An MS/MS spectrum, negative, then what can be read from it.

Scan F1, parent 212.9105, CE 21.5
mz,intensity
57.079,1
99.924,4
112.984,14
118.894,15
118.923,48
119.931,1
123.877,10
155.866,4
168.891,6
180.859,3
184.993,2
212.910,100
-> Reads as inorganic or metal-containing ion. Confidence 0.80. Retention 0.0 min.

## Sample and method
Organism: Solanum lycopersicum
Acquired on: Thermo Q Exactive Plus Orbitrap
Sample metadata: treatment: hypoxia (48 h waterlogging); material: roots; extract: isopropanol/chloroform/methanol lipid extraction; strain: Moneymaker; method: C30 reversed phase, negative mode
Project: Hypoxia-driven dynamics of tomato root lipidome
